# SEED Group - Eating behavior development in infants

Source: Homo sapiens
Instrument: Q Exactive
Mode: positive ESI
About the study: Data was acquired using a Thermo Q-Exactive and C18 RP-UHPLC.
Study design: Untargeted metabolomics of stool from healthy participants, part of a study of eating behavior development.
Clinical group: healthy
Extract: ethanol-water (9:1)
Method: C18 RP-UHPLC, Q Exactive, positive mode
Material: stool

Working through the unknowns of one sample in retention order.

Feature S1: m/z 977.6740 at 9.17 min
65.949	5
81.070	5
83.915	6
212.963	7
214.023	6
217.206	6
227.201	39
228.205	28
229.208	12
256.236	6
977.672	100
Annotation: [M+Na]+ of C50H98O16; a weak lead is CCCCCCCCCCCC(=O)OCCOCCOCCOCCOCCOCCOCCOCCOCCOCCOCCOCCOCCOC(=O)CCCCCCCCCCC or something close to it.

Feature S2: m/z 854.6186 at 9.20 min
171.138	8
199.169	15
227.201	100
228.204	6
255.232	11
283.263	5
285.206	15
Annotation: Tentative composition C44H88NO14+.
Annotated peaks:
  171.138 = C10H19O2+
  199.169 = C12H23O2+
  227.201 = C14H27O2+
  255.232 = C16H31O2+
  283.263 = C18H35O2+
  285.206 = C16H29O4+

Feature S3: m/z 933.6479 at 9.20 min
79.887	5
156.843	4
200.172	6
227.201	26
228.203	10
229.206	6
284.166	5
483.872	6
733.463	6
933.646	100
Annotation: Tentative composition C50H93O15+. A better scan would help confirm this.

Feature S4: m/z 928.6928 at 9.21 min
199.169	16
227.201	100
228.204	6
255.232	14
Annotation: [M+NH4]+ of C48H94O15; a weak lead is CCCCCCCCCCCC(=O)OCCOCCOCCOCCOCCOCCOCCOCCOCCOCCOCCOCCOC(=O)CCCCCCCCCCC or something close to it. Likely class: Glycerolipids.
Structure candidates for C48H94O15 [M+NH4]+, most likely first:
  CCCCCCCCCCCC(=O)OCCOCCOCCOCCOCCOCCOCCOCCOCCOCCOCCOCCOC(=O)CCCCCCCCCCC, p=54%
  CCCCCCCCCCCCCC(=O)OCCOCCOCCOCCOCCOCCOCCOCCOCCOCCOCCOCCOC(=O)CCCCCCCCC (in silico), p=5%
  none of these, p=41%
Annotated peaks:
  199.169 = C12H23O2+
  227.201 = C14H27O2+
  255.232 = C16H31O2+

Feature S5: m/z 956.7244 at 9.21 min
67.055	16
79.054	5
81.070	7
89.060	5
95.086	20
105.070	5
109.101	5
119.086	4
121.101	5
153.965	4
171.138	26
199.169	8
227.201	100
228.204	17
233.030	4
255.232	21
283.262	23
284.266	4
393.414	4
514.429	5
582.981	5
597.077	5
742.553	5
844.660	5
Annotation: Likely formula C50H98O15 ([M+NH4]+, ion C50H102NO15+). Likely class: Glycerolipids. A better scan would help confirm this.
Structure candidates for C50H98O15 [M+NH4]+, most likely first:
  CCCCCCCCCCCCCC(=O)OCCOCCOCCOCCOCCOCCOCCOCCOCCOCCOCCOCCOC(=O)CCCCCCCCCCC (in silico), p=18%
  none of these, p=82%
Annotated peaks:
  67.055 = C5H7+
  79.054 = C6H7+
  81.070 = C6H9+
  89.060 = C4H9O2+
  95.086 = C7H11+
  105.070 = C8H9+
  109.101 = C8H13+
  119.086 = C9H11+
  121.101 = C9H13+
  171.138 = C10H19O2+
  199.169 = C12H23O2+
  227.201 = C14H27O2+
  233.030 = C8H9O8+
  255.232 = C16H31O2+
  283.262 = C18H35O2+

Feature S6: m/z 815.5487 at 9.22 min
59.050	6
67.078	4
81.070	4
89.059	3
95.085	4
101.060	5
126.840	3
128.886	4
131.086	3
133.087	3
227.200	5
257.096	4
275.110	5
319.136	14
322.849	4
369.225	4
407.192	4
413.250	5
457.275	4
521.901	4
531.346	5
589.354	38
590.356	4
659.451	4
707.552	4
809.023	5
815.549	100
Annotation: Small ions: 131.086 C10H11+, 101.060 C5H9O2+, 95.085 C7H11+, 89.059 C4H9O2+, 81.070 C6H9+, 59.050 C3H7O+. No formula scored well. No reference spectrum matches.

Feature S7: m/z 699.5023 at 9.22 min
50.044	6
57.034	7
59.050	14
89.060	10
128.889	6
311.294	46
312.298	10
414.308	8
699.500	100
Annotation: Tentative composition C39H71O10+. This ion alone may not settle the call.
Annotated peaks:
  57.034 = C3H5O+
  59.050 = C3H7O+
  311.294 = C20H39O2+
  699.500 = C39H71O10+ (precursor)

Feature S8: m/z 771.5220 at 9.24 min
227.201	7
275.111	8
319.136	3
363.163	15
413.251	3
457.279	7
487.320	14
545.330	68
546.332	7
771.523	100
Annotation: Tentative composition C40H76NaO12+.
Annotated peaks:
  227.201 = C14H27O2+
  319.136 = C12H24NaO8+
  771.523 = C40H76NaO12+ (precursor)

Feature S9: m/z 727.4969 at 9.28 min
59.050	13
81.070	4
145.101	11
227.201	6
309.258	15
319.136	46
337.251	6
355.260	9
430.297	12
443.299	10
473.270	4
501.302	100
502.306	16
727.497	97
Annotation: Tentative composition C38H72NaO11+.
Annotated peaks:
  59.050 = C3H7O+
  81.070 = C6H9+
  145.101 = C11H13+
  227.201 = C14H27O2+
  309.258 = C23H33+
  319.136 = C12H24NaO8+
  473.270 = C22H42NaO9+
  501.302 = C24H46NaO9+
  727.497 = C38H72NaO11+ (precursor)

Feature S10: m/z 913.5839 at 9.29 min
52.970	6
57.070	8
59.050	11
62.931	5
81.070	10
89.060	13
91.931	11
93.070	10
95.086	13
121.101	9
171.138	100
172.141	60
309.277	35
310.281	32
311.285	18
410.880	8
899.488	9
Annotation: Small ions: 121.101 C9H13+, 95.086 C7H11+, 93.070 C7H9+, 89.060 C4H9O2+, 81.070 C6H9+, 59.050 C3H7O+, 57.070 C4H9+. No formula scored well. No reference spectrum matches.

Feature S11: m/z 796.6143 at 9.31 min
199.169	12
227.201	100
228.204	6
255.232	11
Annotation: [M+NH4]+ of C42H82O12; a weak lead is CCCCCCCCCCCC(=O)OCCOCCOCCOCCOCCOCCOCCOCCOCCOC(=O)CCCCCCCCCCC or something close to it.
Structure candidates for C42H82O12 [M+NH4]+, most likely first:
  CCCCCCCCCCCC(=O)OCCOCCOCCOCCOCCOCCOCCOCCOCCOC(=O)CCCCCCCCCCC, p=59%
  CCCCCCCCCCCCCC(=O)OCCOCCOCCOCCOCCOCCOCCOCCOCCOC(=O)CCCCCCCCC (in silico), p=3%
  none of these, p=38%
Annotated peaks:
  199.169 = C12H23O2+
  227.201 = C14H27O2+
  255.232 = C16H31O2+

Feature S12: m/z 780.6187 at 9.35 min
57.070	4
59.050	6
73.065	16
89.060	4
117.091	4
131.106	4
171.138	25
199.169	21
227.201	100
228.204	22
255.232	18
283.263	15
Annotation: Small ions: 171.138 C10H19O2+, 73.065 C4H9O+, 59.050 C3H7O+. No formula scored well. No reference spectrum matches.

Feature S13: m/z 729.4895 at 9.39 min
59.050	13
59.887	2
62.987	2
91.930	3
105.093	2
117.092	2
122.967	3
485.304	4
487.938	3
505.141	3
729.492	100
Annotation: Tentative composition C38H74KO10+. This ion alone may not settle the call.

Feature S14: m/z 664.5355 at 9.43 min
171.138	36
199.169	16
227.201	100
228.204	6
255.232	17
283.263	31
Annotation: [M+NH4]+ of C36H70O9; a weak lead is CCCCCCCCCCCCCCCC(=O)OCCOCCOCCOCCOCCOCCOC(=O)CCCCCCC or something close to it. Likely class: Fatty Acyls.
Structure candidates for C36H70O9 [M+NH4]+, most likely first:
  CCCCCCCCCCCCCCCC(=O)OCCOCCOCCOCCOCCOCCOC(=O)CCCCCCC, p=29%
  CCCCCCCCCCCC(=O)OCCOCCOCCOCCOCCOCCOC(=O)CCCCCCCCCCC, p=28%
  CCCCCCCCCCCCCC(=O)OCCOCCOCCOCCOCCOCCOC(=O)CCCCCCCCC (in silico), p=4%
  none of these, p=39%
Annotated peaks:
  171.138 = C10H19O2+
  199.169 = C12H23O2+
  227.201 = C14H27O2+
  255.232 = C16H31O2+
  283.263 = C18H35O2+

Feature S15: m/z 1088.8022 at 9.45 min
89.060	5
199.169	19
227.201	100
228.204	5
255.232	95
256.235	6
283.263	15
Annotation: Tentative composition C56H114NO18+.
Structure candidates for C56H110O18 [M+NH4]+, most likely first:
  CCCCCCCCCCCCCC(=O)OCCOCCOCCOCCOCCOCCOCCOCCOCCOCCOCCOCCOCCOCCOCCOC(=O)CCCCCCCCCCC (in silico), p=18%
  none of these, p=82%
Annotated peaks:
  89.060 = C4H9O2+
  199.169 = C12H23O2+
  227.201 = C14H27O2+
  255.232 = C16H31O2+
  283.263 = C18H35O2+

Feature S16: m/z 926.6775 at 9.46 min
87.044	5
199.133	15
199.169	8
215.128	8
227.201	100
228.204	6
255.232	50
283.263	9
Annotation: Tentative composition C48H96NO15+.
Annotated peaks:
  87.044 = C4H7O2+
  199.133 = C11H19O3+
  199.169 = C12H23O2+
  215.128 = C11H19O4+
  227.201 = C14H27O2+
  255.232 = C16H31O2+
  283.263 = C18H35O2+

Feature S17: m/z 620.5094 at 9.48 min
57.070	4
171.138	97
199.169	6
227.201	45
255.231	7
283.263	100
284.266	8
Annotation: [M+NH4]+ of C34H66O8; a weak lead is CCCCCCCCCCCCCCCC(=O)OCCOCCOCCOCCOCCOC(=O)CCCCCCC or something close to it. Likely class: Fatty Acyls.
Structure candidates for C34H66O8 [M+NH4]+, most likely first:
  CCCCCCCCCCCC(=O)OCCOCCOCCOCCOCCOC(=O)CCCCCCCCCCC, p=30%
  CCCCCCCCCCCCCCCC(=O)OCCOCCOCCOCCOCCOC(=O)CCCCCCC, p=30%
  CCCCCCCCCCCCCCCC(=O)OCCOCCOCCOCCOCCOC(=O)C(CC)CCCC, p=4%
  none of these, p=36%
Annotated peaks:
  57.070 = C4H9+
  171.138 = C10H19O2+
  199.169 = C12H23O2+
  227.201 = C14H27O2+
  255.231 = C16H31O2+
  283.263 = C18H35O2+

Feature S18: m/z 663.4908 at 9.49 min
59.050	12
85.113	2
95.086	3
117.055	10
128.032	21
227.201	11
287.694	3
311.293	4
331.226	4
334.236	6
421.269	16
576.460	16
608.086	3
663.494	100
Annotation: [M+Na]+ of C36H68N2O7; a weak lead is Topostin D (D640), CCCCCCCCCCCCCC(CC(=O)NCC(=O)NC(CO)C(=O)O)OC(=O)CCCCCCCCCCCC(C)C or something close to it. Likely class: Carboxylic acids and derivatives.
Structure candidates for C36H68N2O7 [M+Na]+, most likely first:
  CC(C)CCCCCCCCCCCC(=O)OC(CCCCCCCCCCC(C)C)CC(=O)NCC(=O)NC(CO)C(=O)O, p=30%
  Topostin D (D640), CCCCCCCCCCCCCC(CC(=O)NCC(=O)NC(CO)C(=O)O)OC(=O)CCCCCCCCCCCC(C)C, p=10%
  NAGlySer 15:0/16:0, CCCCCCCCCCCCCCC(=O)OC(CCCCCCCC)CCCCCCC(=O)NCC(=O)NC(CO)C(=O)O, p=8%
  none of these, p=52%
Annotated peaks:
  59.050 = C3H7O+
  95.086 = C7H11+
  117.055 = C5H9O3+
  128.032 = C3H7NNaO3+
  227.201 = C14H27O2+
  331.226 = C21H31O3+
  421.269 = C21H38N2NaO5+
  663.494 = C36H68N2NaO7+ (precursor)
